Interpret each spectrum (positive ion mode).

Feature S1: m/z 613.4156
WEAK (≤ 5 %): 177.112 / 243.197 | MEDIUM (5–20 %): 89.060 [C4H9O2+] / 133.085 [C6H13O3+] / 200.172 | VERY STRONG (> 50 %): 199.169 [C12H23O2+]
-> [M+H]+ of C30H60O12; a weak lead is CCCCCCCCCC(=O)OCCOCCOCCOCCOCCOCCOCCOCCOCCOCCO or something close to it. Class: Fatty Acyls. (p = 0.51). Retention 220 s.
Structure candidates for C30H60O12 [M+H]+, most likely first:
CCCCCCCCCC(=O)OCCOCCOCCOCCOCCOCCOCCOCCOCCOCCO: 40%
other: 60%

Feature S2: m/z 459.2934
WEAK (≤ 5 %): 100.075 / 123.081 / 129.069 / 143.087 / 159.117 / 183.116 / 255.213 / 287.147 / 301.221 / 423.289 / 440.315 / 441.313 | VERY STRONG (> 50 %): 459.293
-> Small ions: 159.117 C12H15+, 123.081 C8H11O+, 100.075 C5H10NO+. No formula scored well. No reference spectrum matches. Retention 225 s.

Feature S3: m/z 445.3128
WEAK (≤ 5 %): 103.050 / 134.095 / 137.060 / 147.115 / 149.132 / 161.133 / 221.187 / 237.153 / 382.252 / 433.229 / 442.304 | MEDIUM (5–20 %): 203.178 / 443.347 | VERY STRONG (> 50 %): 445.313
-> The ion is C22H46NaO7+. This ion alone may not settle the call. Retention 235 s.

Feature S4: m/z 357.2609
WEAK (≤ 5 %): 79.054 [C6H7+] / 93.072 / 95.086 [C7H11+] / 96.089 / 108.090 / 111.123 / 135.116 [C10H15+] / 178.168 / 237.180 / 355.245 | MEDIUM (5–20 %): 107.085 [C8H11+] / 121.101 [C9H13+] / 177.163 [C13H21+] | VERY STRONG (> 50 %): 357.261 [precursor]
-> [M+Na]+ of C18H38O5; a weak lead is 2-[2-[2-(2-decoxyethoxy)ethoxy]ethoxy]ethanol, CCCCCCCCCCOCCOCCOCCOCCO or something close to it. Class: Organooxygen compounds. This ion alone may not settle the call. (p = 0.50). Retention 239 s.

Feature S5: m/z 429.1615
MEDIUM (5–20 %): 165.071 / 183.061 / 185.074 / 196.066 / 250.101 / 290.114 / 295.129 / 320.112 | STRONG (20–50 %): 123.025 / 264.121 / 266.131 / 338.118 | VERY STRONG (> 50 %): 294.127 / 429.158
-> No formula scored well. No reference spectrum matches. Retention 239 s.

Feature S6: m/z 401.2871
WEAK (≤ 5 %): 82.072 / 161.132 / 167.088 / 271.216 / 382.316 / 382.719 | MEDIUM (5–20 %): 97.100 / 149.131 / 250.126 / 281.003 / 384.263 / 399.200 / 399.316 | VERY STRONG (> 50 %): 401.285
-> The ion is C20H42NaO6+. This ion alone may not settle the call. Retention 242 s.

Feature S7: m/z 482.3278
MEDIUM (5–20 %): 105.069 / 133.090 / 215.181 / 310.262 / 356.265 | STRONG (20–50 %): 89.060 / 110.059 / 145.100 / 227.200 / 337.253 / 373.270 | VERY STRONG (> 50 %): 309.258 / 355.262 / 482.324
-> Small ions: 145.100 C11H13+, 105.069 C8H9+. No formula scored well. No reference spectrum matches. Retention 244 s.

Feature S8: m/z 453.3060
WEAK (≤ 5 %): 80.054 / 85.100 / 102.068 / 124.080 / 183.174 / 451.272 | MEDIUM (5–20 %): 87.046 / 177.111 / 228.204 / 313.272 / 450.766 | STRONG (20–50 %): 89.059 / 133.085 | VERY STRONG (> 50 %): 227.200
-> Ranked ion formulas (unconfirmed): C22H45O9+ (55% of fragment height); C23H41N4O5+ (55% of fragment height). Top candidate: [M+H]+ of C22H44O9. If C22H45O9+: fragments: 313.272 C19H37O3+, 227.200 C14H27O2+, 177.111 C8H17O4+, 133.085 C6H13O3+, 89.059 C4H9O2+, 85.100 C6H13+. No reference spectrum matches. Retention 246 s.

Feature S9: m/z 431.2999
WEAK (≤ 5 %): 85.102 | MEDIUM (5–20 %): 106.049 / 145.060 / 163.071 / 177.112 [C8H17O4+] / 228.205 / 298.274 / 326.271 / 395.288 / 413.301 / 428.750 | STRONG (20–50 %): 89.060 [C4H9O2+] / 133.085 [C6H13O3+] | VERY STRONG (> 50 %): 227.201 [C14H27O2+]
-> Ion C23H43O7+, likely [M+H]+ of C23H42O7; structure open. (p = 0.76). Retention 247 s.
Structure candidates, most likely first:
C=CC(=O)OCCOCCOCCOCCOC(=O)CCCCCCCCCCC as [M+H]+: 18%
CCCCCCCCCCCC(=O)OCCOCCOCCOCCOCCC(=O)O as [M+H-H2O]+: 6%
C#CCOCCOCCOCCOCCOCCOC(=O)CCCCCCCCC as [M+H]+: 3%
other: 73%

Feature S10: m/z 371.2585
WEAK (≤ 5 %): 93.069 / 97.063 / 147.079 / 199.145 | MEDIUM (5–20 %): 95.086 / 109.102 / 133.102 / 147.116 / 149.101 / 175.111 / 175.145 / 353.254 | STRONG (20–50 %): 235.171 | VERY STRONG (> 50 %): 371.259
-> Ion formula probably C24H35O3+. Retention 259 s.

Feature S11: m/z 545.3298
WEAK (≤ 5 %): 227.198 / 229.205 / 275.107 / 319.134 / 345.153 / 363.164 [C16H27O9+] / 488.328 / 501.303 [C24H46NaO9+ loss of C2H4O] | MEDIUM (5–20 %): 487.322 [C24H48NaO8+ loss of C2H2O2] | VERY STRONG (> 50 %): 545.329 [precursor]
-> [M+Na]+ of C26H50O10; a weak lead is CCCCCCCCCCCC(=O)OCCOCCOCCOCCOCCOCCOCC(=O)O or something close to it. (p = 0.66). Retention 260 s.
Structure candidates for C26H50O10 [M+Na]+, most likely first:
CCCCCCCCCCCC(=O)OCCOCCOCCOCCOCCOCCOCC(=O)O: 66%
polysorbate 20, CCCCCCCCCCCC(=O)OCCOCC(OCCO)C1OCC(OCCO)C1OCCO: 4%
other: 30%

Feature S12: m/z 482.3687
WEAK (≤ 5 %): 89.059 / 133.085 / 465.342 | MEDIUM (5–20 %): 228.204 | VERY STRONG (> 50 %): 227.200 [C14H27O2+]
-> Likely CCCCCCCCCCCC(=O)OCCOCCOCCOCCOCCOCCO or a close isomer (C24H48O8, [M+NH4]+). Class: Fatty Acyls. (p = 0.77). Retention 260 s.
Structure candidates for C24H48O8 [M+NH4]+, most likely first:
CCCCCCCCCCCC(=O)OCCOCCOCCOCCOCCOCCO: 77%
other: 23%

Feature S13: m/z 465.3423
WEAK (≤ 5 %): 89.060 / 133.085 [C6H13O3+] | MEDIUM (5–20 %): 228.203 | VERY STRONG (> 50 %): 227.200 [C14H27O2+]
-> Ion formula probably C24H49O8+. This ion alone may not settle the call. (p = 0.88). Retention 263 s.

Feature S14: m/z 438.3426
WEAK (≤ 5 %): 89.060 / 421.319 | MEDIUM (5–20 %): 228.204 | VERY STRONG (> 50 %): 227.200 [C14H27O2+]
-> Likely CCCCCCCCCCCC(=O)OCCOCCOCCOCCOCCO or a close isomer (C22H44O7, [M+NH4]+). Class: Fatty Acyls. (p = 0.75). Retention 265 s.
Structure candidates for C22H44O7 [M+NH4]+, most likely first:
CCCCCCCCCCCC(=O)OCCOCCOCCOCCOCCO: 75%
other: 25%

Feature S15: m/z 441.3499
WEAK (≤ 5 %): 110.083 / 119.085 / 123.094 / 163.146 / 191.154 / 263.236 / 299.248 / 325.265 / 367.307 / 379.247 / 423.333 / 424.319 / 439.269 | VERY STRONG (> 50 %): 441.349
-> Small ions: 119.085 C9H11+. No formula scored well. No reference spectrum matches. Retention 268 s.

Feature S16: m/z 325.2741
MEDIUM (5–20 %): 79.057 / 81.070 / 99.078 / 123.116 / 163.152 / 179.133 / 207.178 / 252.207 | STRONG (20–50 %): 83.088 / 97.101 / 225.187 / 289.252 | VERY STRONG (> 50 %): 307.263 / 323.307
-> Ion formula probably C20H37O3+. Some main peaks are unassigned, so the spectrum may be mixed. Retention 269 s.

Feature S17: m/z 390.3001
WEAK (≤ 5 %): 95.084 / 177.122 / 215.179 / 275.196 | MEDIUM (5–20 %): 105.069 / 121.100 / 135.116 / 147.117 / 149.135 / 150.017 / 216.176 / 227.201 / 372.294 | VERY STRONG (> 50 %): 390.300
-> The ion is C24H40NO3+. Retention 274 s.

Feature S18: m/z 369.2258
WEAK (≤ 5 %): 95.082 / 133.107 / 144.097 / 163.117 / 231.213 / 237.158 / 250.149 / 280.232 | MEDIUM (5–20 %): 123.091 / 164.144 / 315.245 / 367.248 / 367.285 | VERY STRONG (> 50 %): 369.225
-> Small ions: 123.091 C7H11N2+. No formula scored well. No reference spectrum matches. Retention 275 s.

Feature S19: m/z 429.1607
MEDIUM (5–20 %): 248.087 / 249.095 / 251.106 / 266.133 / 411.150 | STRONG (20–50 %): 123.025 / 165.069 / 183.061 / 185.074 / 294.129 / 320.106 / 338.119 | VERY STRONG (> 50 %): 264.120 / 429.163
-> Mass differences fit H2O to 411.150. No formula scored well. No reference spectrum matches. Retention 275 s.

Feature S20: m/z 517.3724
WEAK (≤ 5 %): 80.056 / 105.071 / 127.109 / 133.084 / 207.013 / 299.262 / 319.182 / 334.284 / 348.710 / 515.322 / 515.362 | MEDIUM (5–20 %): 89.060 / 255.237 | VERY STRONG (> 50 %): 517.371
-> Ion formula probably C26H54NaO8+. This ion alone may not settle the call. Retention 276 s.

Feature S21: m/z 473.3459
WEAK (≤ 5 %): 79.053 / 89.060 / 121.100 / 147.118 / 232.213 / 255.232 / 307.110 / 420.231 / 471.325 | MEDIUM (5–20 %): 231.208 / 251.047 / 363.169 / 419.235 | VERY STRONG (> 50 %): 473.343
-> Small ions: 121.100 C9H13+, 79.053 C6H7+. No formula scored well. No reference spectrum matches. Retention 279 s.

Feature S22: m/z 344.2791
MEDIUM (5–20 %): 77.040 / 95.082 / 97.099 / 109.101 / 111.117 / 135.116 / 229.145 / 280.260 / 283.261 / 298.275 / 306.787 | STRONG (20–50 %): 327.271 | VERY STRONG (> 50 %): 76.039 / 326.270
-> The ion is C19H38NO4+. Retention 280 s.

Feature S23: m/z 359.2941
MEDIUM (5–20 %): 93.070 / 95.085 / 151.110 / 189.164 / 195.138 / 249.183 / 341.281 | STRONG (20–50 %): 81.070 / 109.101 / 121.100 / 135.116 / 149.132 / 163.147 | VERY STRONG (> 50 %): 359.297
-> Small ions: 163.147 C12H19+, 149.132 C11H17+, 109.101 C8H13+, 95.085 C7H11+, 93.070 C7H9+. No formula scored well. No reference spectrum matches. Retention 286 s.

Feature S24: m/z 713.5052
WEAK (≤ 5 %): 227.205 / 257.238 / 299.257 / 306.277 / 387.307 / 669.485 / 710.439 / 711.455 | MEDIUM (5–20 %): 89.060 [C4H9O2+] / 133.085 [C6H13O3+] / 177.111 [C8H17O4+] / 256.235 | VERY STRONG (> 50 %): 255.232 [C16H31O2+]
-> Likely CCCCCCCCCCCCCC(=O)OCCOCCOCCOCCOCCOCCOCCOCCOCCOCCOCCO or a close isomer (C36H72O13, [M+H]+). (p = 0.71). Retention 289 s.
Structure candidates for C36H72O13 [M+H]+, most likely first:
CCCCCCCCCCCCCC(=O)OCCOCCOCCOCCOCCOCCOCCOCCOCCOCCOCCO: 71%
other: 29%

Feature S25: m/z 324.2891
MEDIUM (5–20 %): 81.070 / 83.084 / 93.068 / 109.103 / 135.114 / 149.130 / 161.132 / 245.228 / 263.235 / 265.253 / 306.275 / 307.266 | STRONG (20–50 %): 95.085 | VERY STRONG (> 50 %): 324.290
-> The ion is C20H38NO2+. This scan alone may not settle the call. Retention 293 s.

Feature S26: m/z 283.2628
STRONG (20–50 %): 81.070 [C6H9+] / 97.100 [C7H13+] / 111.080 [C7H11O+] / 111.117 [C8H15+] / 139.112 [C9H15O+] / 149.133 [C11H17+] / 181.158 [C12H21O+] | VERY STRONG (> 50 %): 83.085 [C6H11+] / 85.101 [C6H13+] / 95.085 [C7H11+] / 121.101 [C9H13+] / 135.116 [C10H15+] / 247.240 / 265.250
-> The ion is C18H35O2+. (p = 1.00). Retention 293 s.

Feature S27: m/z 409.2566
WEAK (≤ 5 %): 81.070 [C6H9+] / 95.085 [C7H11+] / 106.027 / 139.153 / 161.137 / 207.211 [C15H27+] / 266.170 / 283.199 / 289.214 [C17H30NaO2+] / 344.282 / 350.240 / 407.269 | STRONG (20–50 %): 349.236 [C21H33O4+ loss of H5NaO2] | VERY STRONG (> 50 %): 409.257 [precursor]
-> Ion formula probably C21H38NaO6+. This scan alone may not settle the call. (p = 0.73). Retention 302 s.

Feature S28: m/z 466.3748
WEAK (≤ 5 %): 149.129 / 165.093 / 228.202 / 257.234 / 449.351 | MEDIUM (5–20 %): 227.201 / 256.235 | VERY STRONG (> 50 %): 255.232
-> Ranked ion formulas (unconfirmed): C24H52NO7+ (37% of fragment height). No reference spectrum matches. Retention 307 s.

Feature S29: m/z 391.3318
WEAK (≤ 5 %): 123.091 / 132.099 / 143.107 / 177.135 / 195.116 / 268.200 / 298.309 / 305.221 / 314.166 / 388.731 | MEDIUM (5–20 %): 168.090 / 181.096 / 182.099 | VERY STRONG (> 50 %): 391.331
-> Small ions: 143.107 C8H15O2+, 123.091 C7H11N2+. No formula scored well. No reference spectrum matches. Retention 309 s.

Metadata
Species: Homo sapiens
Mass spectrometer: maXis
Run details: extract: 90% ethanol-water; material: feces (swab extract)
Dataset: AMG Veg 500 09222016
MassIVE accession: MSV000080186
